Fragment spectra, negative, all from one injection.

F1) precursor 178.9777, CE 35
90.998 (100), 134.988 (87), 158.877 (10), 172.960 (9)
Likely inorganic or metal-containing ion. It comes off at 2.7 min.

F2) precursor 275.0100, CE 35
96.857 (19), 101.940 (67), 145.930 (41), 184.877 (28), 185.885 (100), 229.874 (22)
Likely inorganic or metal-containing ion. It comes off at 2.8 min.

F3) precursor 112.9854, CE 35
51.811 (2), 52.153 (2), 59.495 (3), 62.465 (3), 68.995 (100, CF3- (CO2 lost)), 70.438 (3), 73.572 (3), 78.392 (3), 82.603 (2), 84.990 (3), 106.183 (3), 107.306 (2)
[M-H]- of C2HF3O2, probably Trifluoroacetic acid, O=C(O)C(F)(F)F. It comes off at 2.8 min.
Candidates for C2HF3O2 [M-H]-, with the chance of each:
Trifluoroacetic acid, O=C(O)C(F)(F)F 0.81
none of these 0.19

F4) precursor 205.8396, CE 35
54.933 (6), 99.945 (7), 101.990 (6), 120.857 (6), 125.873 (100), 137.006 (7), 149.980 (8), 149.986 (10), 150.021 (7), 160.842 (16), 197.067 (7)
Likely inorganic or metal-containing ion. It comes off at 2.8 min.

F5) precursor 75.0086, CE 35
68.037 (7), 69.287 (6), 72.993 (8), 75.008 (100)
Ion formula probably C2H3O3-. A better scan would help confirm this. It comes off at 2.8 min.

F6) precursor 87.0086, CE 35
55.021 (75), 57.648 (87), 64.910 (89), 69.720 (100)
Composition C3H3O3-; not identified further. Possibly formed in the source. Much of the strong signal is not assigned to this ion. It comes off at 2.8 min.

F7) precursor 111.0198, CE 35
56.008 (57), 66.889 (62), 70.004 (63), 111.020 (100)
Ion formula probably C4H3N2O2-. Possibly formed in the source. Much of the strong signal is not assigned to this ion. It comes off at 2.8 min.

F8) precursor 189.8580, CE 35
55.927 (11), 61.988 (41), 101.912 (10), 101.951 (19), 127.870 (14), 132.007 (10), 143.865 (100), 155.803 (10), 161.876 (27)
Likely inorganic or metal-containing ion. It comes off at 2.8 min.

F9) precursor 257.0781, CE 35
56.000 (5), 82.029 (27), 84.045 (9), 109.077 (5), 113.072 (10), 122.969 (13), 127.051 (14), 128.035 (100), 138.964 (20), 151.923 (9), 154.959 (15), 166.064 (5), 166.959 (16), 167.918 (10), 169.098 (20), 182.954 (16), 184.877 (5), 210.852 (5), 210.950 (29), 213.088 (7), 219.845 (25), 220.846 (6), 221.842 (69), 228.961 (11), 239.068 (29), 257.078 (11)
Composition C10H13N2O6-; not identified further. Much of the strong signal is not assigned to this ion. The spectrum may be mixed. It comes off at 2.8 min.

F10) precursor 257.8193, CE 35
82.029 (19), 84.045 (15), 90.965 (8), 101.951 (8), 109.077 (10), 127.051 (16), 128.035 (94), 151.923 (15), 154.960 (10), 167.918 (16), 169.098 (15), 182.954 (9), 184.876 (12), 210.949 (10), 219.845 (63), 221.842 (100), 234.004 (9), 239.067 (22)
Likely inorganic or metal-containing ion. A better scan would help confirm this. The spectrum may be mixed. It comes off at 2.8 min.

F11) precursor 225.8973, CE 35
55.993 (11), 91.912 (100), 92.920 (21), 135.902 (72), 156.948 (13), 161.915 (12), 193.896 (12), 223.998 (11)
Likely inorganic or metal-containing ion. It comes off at 2.8 min.

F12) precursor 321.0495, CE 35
56.983 (16), 78.959 (100, O3P-), 87.092 (17, C4H11N2-), 101.941 (20), 125.035 (41, C5H5N2O2-), 149.976 (19), 149.983 (25), 149.990 (25), 150.005 (23), 150.012 (24), 195.006 (39, C5H8O6P-), 246.901 (18)
Likely Thymidine 5'-monophosphate, Cc1cn(C2CC(O)C(COP(=O)(O)O)O2)c(=O)nc1O or a close isomer (C10H15N2O8P, [M-H]-). Class: Pyrimidine nucleotides. It comes off at 2.9 min.
Candidates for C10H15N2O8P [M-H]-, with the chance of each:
Thymidine 5'-monophosphate, Cc1cn(C2CC(O)C(COP(=O)(O)O)O2)c(=O)nc1O 0.44
Cc1cn(C2CC(OP(=O)(O)O)C(CO)O2)c(=O)[nH]c1=O 0.17
Cc1cn(C2CC(O)C(C(O)P(=O)(O)O)O2)c(=O)[nH]c1=O 0.04
none of these 0.35

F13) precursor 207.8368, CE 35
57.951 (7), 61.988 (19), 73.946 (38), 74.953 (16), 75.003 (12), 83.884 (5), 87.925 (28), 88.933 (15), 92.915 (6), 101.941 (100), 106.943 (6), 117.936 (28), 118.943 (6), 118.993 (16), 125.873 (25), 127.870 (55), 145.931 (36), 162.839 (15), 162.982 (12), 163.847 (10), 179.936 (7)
Likely inorganic or metal-containing ion. The spectrum may be mixed. It comes off at 2.9 min.

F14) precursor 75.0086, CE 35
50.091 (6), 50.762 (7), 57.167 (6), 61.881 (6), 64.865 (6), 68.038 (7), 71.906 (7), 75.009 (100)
Ion formula probably C2H3O3-. A better scan would help confirm this. It comes off at 2.9 min.

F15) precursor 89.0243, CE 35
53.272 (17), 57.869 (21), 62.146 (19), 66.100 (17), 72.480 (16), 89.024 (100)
Ion formula probably C3H5O3-. Possibly formed in the source. It comes off at 2.9 min.

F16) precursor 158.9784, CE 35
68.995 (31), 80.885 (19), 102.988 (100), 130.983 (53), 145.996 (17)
Reads as magnesium adduct ion (MgC3H3O6-). A better scan would help confirm this. It comes off at 2.9 min.

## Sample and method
Source: Vibrio cholerae
Acquired on: Thermo Fusion Orbitrap
Study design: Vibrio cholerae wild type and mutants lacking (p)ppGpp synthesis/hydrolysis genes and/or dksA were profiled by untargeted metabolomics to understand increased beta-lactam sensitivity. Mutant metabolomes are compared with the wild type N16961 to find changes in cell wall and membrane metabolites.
Strain: N16961 background
Method: rp neg
Material: bacterial cells
Sample: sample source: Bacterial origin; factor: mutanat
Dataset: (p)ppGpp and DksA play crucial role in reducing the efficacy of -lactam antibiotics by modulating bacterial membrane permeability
